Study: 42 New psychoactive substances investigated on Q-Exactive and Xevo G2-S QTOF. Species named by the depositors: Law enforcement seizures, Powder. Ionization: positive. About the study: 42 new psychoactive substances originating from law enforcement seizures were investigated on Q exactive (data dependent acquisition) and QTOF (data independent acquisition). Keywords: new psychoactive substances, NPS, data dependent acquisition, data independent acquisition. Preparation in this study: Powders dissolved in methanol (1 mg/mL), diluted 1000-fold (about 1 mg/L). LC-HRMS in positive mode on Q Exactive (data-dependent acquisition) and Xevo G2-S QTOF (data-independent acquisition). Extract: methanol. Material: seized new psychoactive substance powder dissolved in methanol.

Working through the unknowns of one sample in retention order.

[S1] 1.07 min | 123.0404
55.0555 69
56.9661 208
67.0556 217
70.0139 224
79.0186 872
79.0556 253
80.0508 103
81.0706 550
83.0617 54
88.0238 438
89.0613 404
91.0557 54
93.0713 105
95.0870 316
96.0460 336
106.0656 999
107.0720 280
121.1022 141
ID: No confident formula. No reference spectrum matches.

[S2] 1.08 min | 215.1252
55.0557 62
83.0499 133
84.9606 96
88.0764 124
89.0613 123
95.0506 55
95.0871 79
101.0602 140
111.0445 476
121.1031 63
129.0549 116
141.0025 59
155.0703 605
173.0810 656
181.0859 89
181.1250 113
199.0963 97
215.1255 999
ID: No confident formula. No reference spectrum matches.

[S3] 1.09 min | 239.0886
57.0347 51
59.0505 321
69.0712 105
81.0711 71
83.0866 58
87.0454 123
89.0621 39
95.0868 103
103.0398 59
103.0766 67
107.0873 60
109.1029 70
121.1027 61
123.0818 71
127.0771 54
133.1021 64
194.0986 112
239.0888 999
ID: Tentative composition C10H16NaO5+. Another ion of the same compound would help confirm this.

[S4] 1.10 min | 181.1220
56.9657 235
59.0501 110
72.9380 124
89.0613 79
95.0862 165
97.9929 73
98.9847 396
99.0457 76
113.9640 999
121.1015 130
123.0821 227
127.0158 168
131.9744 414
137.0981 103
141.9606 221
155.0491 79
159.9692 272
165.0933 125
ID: Likely formula C11H16O2 ([M+H]+, ion C11H17O2+). Some main peaks are unassigned, so the spectrum may be mixed.

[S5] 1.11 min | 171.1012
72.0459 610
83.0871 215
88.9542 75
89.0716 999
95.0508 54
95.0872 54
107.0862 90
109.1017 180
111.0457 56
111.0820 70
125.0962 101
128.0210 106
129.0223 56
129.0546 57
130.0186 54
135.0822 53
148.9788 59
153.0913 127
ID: Ion formula C9H15O3+; adduct and structure open. Another ion of the same compound would help confirm this. Some main peaks are unassigned, so the spectrum may be mixed.

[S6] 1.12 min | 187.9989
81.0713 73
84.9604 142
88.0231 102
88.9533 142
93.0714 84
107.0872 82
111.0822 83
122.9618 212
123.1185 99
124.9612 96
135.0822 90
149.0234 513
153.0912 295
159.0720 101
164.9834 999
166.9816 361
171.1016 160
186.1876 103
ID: Likely inorganic or metal-containing ion.

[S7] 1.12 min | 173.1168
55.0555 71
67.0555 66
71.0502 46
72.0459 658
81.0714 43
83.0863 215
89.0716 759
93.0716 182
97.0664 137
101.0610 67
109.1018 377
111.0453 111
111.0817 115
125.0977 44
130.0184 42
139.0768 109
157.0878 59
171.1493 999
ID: Tentative composition C9H17O3+. Another ion of the same compound would help confirm this.

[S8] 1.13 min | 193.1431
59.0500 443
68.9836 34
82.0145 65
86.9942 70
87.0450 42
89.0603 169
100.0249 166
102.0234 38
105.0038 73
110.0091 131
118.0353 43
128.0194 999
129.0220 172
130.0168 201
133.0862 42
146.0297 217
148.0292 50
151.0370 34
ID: Tentative composition C9H21O4+. This spectrum alone may not be enough to confirm it. Some main peaks are unassigned, so the spectrum may be mixed.

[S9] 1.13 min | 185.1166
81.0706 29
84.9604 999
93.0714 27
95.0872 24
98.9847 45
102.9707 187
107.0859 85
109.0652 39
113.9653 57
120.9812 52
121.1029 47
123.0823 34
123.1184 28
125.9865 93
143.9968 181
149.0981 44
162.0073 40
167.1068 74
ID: Tentative composition C10H17O3+. This spectrum alone may not be enough to confirm it. Some main peaks are unassigned, so the spectrum may be mixed.

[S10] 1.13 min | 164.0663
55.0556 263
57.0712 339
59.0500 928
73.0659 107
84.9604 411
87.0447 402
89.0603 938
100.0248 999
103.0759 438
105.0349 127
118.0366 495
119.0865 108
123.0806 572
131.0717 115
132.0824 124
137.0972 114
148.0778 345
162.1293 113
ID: By mass alone: 119.0865 C9H11+. No confident formula. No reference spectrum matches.

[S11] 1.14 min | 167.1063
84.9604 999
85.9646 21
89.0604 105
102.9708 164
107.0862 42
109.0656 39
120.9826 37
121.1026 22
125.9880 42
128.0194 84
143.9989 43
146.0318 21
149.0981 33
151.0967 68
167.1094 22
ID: Tentative composition C10H15O2+. Some main peaks are unassigned, so the spectrum may be mixed.

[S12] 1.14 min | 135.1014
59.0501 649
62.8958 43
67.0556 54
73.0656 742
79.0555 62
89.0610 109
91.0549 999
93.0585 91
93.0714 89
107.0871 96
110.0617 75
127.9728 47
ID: Likely formula C6H14O3 ([M+H]+, ion C6H15O3+). Class: Organooxygen compounds.
Assigned peaks: 59.0501 C3H7O+ loss of C3H8O2 | 73.0656 C4H9O+ loss of C2H6O2
Chance of each structure for C6H14O3 [M+H]+: 34% 2-(2-Ethoxyethoxy)ethanol, CCOCCOCCO | 6% Diglyme, COCCOCCOC | 60% none of these

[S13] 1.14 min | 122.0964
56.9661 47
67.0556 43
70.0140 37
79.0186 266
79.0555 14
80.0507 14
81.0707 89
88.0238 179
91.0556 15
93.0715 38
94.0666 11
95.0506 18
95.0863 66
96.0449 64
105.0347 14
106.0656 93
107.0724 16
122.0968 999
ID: Ion formula C8H12N+; adduct and structure open.

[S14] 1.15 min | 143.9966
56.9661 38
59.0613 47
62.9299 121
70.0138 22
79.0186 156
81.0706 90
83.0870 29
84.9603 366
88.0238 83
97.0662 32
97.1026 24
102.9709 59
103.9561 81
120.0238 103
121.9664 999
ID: By mass alone: 79.0186 C5H3O+. No confident formula. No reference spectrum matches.

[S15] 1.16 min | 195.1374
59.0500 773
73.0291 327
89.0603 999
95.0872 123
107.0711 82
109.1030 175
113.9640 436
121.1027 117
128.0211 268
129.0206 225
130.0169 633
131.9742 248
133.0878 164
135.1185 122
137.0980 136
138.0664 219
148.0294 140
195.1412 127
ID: Likely formula C12H18O2 ([M+H]+, ion C12H19O2+).

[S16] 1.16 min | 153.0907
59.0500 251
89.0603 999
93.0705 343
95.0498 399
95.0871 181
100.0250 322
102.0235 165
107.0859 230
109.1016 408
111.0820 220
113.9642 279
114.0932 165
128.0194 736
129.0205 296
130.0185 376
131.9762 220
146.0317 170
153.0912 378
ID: Likely formula C9H12O2 ([M+H]+, ion C9H13O2+). Some main peaks are unassigned, so the spectrum may be mixed.

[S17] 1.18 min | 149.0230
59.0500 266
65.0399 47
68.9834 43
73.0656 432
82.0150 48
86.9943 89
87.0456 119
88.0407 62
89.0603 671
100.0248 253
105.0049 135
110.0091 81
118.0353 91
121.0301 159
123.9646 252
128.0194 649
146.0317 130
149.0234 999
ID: Tentative composition C8H5O3+. Possibly formed in the source. Some main peaks are unassigned, so the spectrum may be mixed.

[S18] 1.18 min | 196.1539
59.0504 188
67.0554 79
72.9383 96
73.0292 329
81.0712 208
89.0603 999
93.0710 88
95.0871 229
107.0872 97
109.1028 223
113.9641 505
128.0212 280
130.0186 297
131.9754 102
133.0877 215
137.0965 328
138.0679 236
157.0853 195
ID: Likely formula C8H18O4 ([M+NH4]+, ion C8H22NO4+). Some main peaks are unassigned, so the spectrum may be mixed.

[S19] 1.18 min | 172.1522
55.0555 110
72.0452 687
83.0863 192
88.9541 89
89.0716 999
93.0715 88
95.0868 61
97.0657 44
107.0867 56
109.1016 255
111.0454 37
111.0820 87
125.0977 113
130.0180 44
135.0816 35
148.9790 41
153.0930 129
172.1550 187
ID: [M+H]+ of C9H18N2O; best candidate, uncertain: 3-Cyclohexyl-1,1-dimethylurea, CN(C)C(=O)NC1CCCCC1. The selected precursor is its M+1 isotope peak.

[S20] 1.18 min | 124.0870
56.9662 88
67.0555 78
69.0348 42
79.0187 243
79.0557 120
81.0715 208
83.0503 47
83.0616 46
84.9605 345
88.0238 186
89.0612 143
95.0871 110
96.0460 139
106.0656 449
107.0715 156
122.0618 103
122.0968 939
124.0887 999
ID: No confident formula. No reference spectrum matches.

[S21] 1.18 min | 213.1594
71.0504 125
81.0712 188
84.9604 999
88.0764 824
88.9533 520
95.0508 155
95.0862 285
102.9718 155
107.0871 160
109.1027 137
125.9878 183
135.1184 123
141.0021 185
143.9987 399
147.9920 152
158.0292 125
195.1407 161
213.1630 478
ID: Tentative composition C11H21N2O2+. This spectrum alone may not be enough to confirm it. Some main peaks are unassigned, so the spectrum may be mixed.

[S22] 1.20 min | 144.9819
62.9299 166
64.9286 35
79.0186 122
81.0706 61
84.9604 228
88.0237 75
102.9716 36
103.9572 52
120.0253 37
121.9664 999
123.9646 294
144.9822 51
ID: Likely inorganic or metal-containing ion.

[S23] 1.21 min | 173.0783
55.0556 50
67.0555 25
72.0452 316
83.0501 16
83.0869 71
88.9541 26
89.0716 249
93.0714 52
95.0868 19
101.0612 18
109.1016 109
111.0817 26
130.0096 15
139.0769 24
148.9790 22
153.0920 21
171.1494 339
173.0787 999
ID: Tentative composition C6H14NaO4+. This spectrum alone may not be enough to confirm it.

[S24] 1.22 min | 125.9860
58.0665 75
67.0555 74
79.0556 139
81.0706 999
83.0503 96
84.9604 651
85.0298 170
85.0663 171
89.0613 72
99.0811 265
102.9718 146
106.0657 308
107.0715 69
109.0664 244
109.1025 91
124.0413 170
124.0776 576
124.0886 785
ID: No confident formula. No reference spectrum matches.

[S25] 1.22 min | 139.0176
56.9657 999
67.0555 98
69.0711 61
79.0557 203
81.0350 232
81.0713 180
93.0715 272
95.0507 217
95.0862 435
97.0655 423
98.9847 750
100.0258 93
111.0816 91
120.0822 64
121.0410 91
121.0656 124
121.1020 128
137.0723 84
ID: Likely calcium adduct ion: CaC4H7N2O+. A better scan would help confirm this.
